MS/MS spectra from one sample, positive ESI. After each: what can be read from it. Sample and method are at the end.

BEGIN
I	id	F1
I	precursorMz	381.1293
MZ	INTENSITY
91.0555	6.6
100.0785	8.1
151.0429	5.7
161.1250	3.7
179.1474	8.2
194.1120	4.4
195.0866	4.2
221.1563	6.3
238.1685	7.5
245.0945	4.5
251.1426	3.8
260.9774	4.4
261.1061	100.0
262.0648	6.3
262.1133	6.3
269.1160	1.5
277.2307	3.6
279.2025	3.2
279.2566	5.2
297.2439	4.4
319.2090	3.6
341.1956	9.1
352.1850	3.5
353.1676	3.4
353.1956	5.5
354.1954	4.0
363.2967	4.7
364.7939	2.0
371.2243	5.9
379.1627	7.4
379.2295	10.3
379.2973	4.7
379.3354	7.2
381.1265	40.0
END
Best ion formula, uncertain: C20H22NaO6+. A better scan would help confirm this. Some main peaks are unassigned, so the spectrum may be mixed. RT = 6.3 min

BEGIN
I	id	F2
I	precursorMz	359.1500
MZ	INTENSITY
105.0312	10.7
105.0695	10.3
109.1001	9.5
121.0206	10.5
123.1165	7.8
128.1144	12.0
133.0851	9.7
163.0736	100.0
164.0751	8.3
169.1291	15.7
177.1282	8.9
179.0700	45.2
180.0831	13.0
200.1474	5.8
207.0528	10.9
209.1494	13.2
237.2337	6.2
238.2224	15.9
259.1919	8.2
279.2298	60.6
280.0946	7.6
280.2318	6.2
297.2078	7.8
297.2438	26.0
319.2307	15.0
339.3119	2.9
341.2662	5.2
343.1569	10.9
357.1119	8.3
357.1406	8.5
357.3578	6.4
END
Composition C20H23O6+; not identified further. A better scan would help confirm this. Some main peaks are unassigned, so the spectrum may be mixed. RT = 6.3 min

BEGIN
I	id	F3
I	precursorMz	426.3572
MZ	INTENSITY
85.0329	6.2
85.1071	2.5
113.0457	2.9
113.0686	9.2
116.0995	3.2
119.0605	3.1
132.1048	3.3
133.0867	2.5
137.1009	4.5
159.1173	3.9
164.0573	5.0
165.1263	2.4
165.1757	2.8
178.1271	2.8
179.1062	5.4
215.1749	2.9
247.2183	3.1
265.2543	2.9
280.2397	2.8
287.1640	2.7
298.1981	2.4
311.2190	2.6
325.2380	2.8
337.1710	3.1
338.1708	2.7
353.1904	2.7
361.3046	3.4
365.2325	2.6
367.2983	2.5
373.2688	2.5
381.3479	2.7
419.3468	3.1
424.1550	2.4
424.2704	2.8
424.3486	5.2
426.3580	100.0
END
Best ion formula, uncertain: C25H48NO4+. The call may need more than this one scan. RT = 6.4 min

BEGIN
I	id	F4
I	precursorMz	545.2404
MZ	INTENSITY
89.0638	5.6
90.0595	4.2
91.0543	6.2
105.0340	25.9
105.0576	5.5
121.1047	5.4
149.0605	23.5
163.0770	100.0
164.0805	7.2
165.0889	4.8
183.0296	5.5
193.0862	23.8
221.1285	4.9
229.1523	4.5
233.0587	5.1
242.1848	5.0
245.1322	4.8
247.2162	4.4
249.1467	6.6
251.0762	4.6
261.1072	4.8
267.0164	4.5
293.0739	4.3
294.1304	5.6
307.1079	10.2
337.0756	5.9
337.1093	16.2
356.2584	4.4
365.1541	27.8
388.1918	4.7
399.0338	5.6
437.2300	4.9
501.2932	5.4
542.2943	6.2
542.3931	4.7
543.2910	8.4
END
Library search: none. Ranked ion formulas (unconfirmed): C32H34FN2O5+ (score 0.65, explains 82%); C33H34N2NaO4+ (score 0.33, explains 79%). Top candidate: [M+H]+ of C32H33FN2O5. Under C32H34FN2O5+: peaks explained: 337.1093 C20H17O5+, 261.1072 C19H14F+, 229.1523 C11H21N2O3+, 183.0296 C8H7O5+, 165.0889 C5H13N2O4+. RT = 6.4 min

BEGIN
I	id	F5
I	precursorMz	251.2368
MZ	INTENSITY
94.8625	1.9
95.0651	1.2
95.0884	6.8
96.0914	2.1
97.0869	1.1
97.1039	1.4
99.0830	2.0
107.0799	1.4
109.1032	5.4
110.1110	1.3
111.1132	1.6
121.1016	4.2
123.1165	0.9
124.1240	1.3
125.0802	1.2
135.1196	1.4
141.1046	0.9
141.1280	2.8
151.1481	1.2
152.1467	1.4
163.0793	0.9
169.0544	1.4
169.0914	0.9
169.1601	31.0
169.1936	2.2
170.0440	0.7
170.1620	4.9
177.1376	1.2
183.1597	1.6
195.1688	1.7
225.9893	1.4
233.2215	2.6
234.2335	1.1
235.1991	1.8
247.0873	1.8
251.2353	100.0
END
Composition C17H31O+; not identified further. A better scan would help confirm this. (p = 0.92). RT = 6.4 min.
Peak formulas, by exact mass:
- m/z 121.1016 C9H13+
- m/z 141.1280 C9H17O+
- m/z 169.1601 C11H21O+
- m/z 169.1936 C12H25+
- m/z 251.2353 C17H31O+ precursor

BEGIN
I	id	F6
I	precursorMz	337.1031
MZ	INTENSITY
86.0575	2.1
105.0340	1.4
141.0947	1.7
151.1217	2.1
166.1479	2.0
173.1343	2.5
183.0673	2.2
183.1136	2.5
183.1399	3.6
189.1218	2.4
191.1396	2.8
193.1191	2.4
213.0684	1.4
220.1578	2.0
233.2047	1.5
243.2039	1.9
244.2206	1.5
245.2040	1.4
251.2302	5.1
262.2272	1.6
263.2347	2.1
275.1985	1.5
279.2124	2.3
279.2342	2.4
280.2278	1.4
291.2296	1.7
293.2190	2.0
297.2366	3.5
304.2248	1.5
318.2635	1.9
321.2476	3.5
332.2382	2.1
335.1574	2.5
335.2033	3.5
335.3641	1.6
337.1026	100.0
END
Best ion formula, uncertain: C18H18NaO5+. This ion alone may not settle the call. RT = 6.4 min

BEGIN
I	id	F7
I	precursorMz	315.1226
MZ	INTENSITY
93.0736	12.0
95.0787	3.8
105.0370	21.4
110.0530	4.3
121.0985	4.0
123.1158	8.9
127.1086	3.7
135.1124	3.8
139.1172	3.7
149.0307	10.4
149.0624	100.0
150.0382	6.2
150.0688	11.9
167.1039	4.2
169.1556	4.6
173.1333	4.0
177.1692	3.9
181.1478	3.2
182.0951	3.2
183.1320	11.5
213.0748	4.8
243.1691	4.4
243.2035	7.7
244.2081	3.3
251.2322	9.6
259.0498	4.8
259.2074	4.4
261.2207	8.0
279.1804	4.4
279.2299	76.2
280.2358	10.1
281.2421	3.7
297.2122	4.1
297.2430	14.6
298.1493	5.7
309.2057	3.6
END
Best ion formula, uncertain: C18H19O5+. Some main peaks are unassigned, so the spectrum may be mixed. RT = 6.4 min

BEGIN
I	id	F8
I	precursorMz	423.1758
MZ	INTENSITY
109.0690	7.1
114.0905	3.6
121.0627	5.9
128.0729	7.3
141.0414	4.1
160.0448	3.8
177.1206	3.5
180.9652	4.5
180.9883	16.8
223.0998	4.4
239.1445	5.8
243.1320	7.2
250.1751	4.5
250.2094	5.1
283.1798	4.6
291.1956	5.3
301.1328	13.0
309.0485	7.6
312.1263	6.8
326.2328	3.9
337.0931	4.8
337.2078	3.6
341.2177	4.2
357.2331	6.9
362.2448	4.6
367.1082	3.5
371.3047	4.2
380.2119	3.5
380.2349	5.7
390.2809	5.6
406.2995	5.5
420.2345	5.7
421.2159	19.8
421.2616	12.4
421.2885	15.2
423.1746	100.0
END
Best ion formula, uncertain: C23H28NaO6+. A better scan would help confirm this. RT = 6.5 min

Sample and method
Sample origin: Homo sapiens
Instrument: maXis
Preparation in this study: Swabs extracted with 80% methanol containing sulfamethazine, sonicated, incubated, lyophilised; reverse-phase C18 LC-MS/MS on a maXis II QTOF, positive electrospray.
Treatment: decomposition of donor body outdoors
Clinical group: deceased
Method: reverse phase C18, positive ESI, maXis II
Material: skin swab
Extract: 80% methanol
Project: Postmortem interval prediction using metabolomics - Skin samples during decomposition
